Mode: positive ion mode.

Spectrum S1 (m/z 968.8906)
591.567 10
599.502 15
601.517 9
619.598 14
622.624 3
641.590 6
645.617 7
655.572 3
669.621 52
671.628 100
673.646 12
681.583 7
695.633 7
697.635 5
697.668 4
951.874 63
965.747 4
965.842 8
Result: Tentative composition C63H118NO5+. This ion alone may not settle the call. RT 674 s.
Peak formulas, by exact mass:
  591.567 = C39H75O3+
  599.502 = C39H67O4+
  601.517 = C39H69O4+
  619.598 = C41H79O3+
  641.590 = C43H77O3+
  645.617 = C43H81O3+
  669.621 = C45H81O3+
  671.628 = C45H83O3+
  673.646 = C45H85O3+
  695.633 = C47H83O3+
  697.668 = C44H89O5+
  951.874 = C63H115O5+ (loss of NH3)

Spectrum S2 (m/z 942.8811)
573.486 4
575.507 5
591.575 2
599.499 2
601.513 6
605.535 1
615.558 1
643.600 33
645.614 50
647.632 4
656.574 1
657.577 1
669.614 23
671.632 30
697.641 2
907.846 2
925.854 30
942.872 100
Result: Neutral losses: NH3 to 925.854. Formula: undetermined. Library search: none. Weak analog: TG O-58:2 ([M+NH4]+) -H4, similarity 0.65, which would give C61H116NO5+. RT 671 s.

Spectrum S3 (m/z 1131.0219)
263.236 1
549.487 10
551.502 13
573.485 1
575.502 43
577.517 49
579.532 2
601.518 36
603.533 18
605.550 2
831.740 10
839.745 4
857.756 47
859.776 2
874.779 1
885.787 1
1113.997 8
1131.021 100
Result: C71H136NO8+; most likely C71H132O8 as [M+NH4]+. No structure assigned. Much of the strong signal is not assigned to this ion. RT 672 s.

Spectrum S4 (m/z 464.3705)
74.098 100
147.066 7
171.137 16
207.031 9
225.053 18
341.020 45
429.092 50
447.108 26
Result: Likely siloxane background ion. RT 716 s.

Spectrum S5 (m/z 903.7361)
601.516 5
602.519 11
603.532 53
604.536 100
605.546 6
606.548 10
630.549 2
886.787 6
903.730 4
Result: Tentative composition C57H100NaO6+. RT 727 s.

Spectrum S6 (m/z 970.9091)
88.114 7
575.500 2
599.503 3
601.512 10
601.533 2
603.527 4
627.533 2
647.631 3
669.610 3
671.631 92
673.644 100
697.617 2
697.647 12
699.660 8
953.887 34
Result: Tentative composition C63H120NO5+. RT 687 s.
Peak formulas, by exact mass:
  671.631 = C45H83O3+
  673.644 = C45H85O3+
  697.647 = C47H85O3+
  699.660 = C47H87O3+
  953.887 = C63H117O5+ (loss of NH3)

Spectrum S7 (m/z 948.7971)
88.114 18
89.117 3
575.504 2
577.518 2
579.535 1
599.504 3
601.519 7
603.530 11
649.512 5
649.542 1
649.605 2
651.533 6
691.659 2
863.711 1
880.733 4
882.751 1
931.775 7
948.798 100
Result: The ion is C61H106NO6+. Likely class: Glycerolipids. RT 736 s.
Peak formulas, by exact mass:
  575.504 = C37H67O4+
  577.518 = C37H69O4+
  579.535 = C37H71O4+
  599.504 = C39H67O4+
  601.519 = C39H69O4+
  603.530 = C39H71O4+
  649.542 = C40H73O6+
  651.533 = C43H71O4+
  691.659 = C45H87O4+
  863.711 = C56H95O6+ (loss of C5H11N)
  880.733 = C56H98NO6+ (loss of C5H8)
  882.751 = C56H100NO6+ (loss of C5H6)
  931.775 = C61H103O6+ (loss of NH3)
  948.798 = C61H106NO6+ (precursor)

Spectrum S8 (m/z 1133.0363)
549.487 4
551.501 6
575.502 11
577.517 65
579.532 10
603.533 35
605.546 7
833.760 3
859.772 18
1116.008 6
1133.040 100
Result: The ion is C71H138NO8+. RT 685 s.

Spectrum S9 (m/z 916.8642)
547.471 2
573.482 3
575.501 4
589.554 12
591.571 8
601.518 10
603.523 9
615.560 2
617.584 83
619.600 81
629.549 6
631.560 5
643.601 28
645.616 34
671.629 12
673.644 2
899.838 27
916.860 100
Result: Tentative composition C59H114NO5+. RT 669 s.
Peak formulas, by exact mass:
  575.501 = C37H67O4+
  589.554 = C39H73O3+
  591.571 = C39H75O3+
  603.523 = C38H69NO4+•
  617.584 = C41H77O3+
  619.600 = C41H79O3+
  631.560 = C41H75O4+
  643.601 = C43H79O3+
  645.616 = C43H81O3+
  671.629 = C45H83O3+
  899.838 = C59H111O5+ (loss of NH3)
  916.860 = C59H114NO5+ (precursor)

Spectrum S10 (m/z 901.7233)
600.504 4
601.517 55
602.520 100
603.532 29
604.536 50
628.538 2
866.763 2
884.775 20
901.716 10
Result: Tentative composition C57H98NaO6+. RT 740 s.

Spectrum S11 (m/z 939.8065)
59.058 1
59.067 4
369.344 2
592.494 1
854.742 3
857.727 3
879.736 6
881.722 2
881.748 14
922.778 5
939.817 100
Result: Tentative composition C59H107N2O6+. This ion alone may not settle the call. RT 709 s.
Peak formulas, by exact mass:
  369.344 = C22H45N2O2+
  592.494 = C36H66NO5+
  854.742 = C58H96NO3+ (loss of CH11NO3)
  879.736 = C57H99O6+ (loss of C2H8N2)
  881.748 = C56H99NO6+•
  922.778 = C59H104NO6+ (loss of NH3)
  939.817 = C59H107N2O6+ (precursor)

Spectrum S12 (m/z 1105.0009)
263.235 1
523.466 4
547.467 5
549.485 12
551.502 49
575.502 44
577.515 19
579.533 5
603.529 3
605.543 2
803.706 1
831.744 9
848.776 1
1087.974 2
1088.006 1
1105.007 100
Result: The ion is C69H134NO8+. Much of the strong signal is not assigned to this ion. RT 675 s.

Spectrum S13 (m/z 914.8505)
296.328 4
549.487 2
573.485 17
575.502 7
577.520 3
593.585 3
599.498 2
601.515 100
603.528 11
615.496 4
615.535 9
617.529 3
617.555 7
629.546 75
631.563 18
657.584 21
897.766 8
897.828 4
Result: Tentative composition C59H112NO5+. RT 669 s.
Peak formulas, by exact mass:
  573.485 = C37H65O4+
  575.502 = C37H67O4+
  601.515 = C39H69O4+
  615.535 = C40H71O4+
  629.546 = C41H73O4+
  631.563 = C41H75O4+
  657.584 = C43H77O4+
  897.828 = C59H109O5+ (loss of NH3)

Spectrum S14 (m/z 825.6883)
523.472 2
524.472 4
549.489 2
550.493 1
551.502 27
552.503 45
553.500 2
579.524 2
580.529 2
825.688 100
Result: Tentative composition C53H93O6+. A better scan would help confirm this. RT 726 s.

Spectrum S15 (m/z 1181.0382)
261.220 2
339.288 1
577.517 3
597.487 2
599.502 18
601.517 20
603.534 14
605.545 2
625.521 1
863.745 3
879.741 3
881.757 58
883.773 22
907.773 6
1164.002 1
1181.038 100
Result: Tentative composition C75H138NO8+. Likely class: Glycerolipids. RT 670 s.
Peak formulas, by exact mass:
  863.745 = C57H99O5+
  879.741 = C57H99O6+
  881.757 = C57H101O6+
  883.773 = C57H103O6+
  907.773 = C59H103O6+
  1181.038 = C75H138NO8+ (precursor)

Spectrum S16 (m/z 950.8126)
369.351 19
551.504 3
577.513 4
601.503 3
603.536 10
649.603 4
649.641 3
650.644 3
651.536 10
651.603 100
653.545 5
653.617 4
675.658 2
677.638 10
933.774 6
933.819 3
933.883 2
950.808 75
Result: C61H108NO6+; most likely C61H104O6 as [M+NH4]+. No structure assigned. Likely class: Glycerolipids. RT 699 s.
Peak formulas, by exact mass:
  369.351 = C27H45+
  603.536 = C39H71O4+
  651.536 = C43H71O4+
  651.603 = C45H79O2+
  653.545 = C43H73O4+
  677.638 = C44H85O4+
  950.808 = C61H108NO6+ (precursor)

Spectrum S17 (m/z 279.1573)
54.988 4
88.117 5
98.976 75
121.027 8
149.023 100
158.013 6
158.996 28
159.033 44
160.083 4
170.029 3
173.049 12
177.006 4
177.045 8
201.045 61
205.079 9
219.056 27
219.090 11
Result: Likely calcium adduct ion: CaC10H27N2O4+. RT 714 s.

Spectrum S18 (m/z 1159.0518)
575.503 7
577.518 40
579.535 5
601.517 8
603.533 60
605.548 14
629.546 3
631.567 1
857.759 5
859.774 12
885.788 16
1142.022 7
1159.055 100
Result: The ion is C73H140NO8+. RT 685 s.

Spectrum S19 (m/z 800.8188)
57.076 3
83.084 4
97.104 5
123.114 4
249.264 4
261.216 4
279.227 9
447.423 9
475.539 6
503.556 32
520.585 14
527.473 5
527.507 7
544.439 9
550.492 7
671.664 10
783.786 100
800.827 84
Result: Tentative composition C54H106NO2+. A better scan would help confirm this. RT 719 s.

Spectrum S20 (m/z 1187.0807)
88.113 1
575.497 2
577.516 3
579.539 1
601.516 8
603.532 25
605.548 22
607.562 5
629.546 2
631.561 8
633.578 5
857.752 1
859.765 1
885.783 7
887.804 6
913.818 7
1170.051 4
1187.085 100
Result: Tentative composition C75H144NO8+. RT 703 s.

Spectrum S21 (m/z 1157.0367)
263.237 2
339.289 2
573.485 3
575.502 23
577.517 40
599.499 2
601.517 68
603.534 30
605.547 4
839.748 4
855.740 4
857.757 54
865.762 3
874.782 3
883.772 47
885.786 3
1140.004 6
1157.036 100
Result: C73H138NO8+; most likely C73H134O8 as [M+NH4]+. No structure assigned. RT 675 s.

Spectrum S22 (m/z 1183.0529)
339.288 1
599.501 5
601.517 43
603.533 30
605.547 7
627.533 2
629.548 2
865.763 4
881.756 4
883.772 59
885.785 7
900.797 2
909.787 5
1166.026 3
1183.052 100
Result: C75H140NO8+; most likely C75H136O8 as [M+NH4]+. No structure assigned. RT 677 s.

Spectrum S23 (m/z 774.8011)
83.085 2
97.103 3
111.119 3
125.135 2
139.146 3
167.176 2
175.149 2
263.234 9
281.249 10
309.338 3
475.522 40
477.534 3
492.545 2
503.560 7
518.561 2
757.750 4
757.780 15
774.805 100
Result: Neutral losses: NH3 to 757.780. Fragments with one fitting formula: 83.085 C6H11+. Formula: undetermined. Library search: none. RT 714 s.

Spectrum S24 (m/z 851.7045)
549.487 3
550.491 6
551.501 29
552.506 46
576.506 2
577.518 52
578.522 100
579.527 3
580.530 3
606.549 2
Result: Tentative composition C53H96NaO6+. RT 730 s.

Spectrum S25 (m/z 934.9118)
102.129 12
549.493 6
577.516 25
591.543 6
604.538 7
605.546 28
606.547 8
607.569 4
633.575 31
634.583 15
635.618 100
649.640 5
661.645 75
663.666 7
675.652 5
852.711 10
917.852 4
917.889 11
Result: Tentative composition C60H120NO5+. RT 709 s.
Peak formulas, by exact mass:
  607.569 = C39H75O4+
  661.645 = C44H85O3+
  663.666 = C44H87O3+
  917.889 = C60H117O5+ (loss of NH3)

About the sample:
Organism or sample type: Homo sapiens
Material: white adipose tissue
Treatment: vehicle control (untreated)
Method: positive ion mode
Data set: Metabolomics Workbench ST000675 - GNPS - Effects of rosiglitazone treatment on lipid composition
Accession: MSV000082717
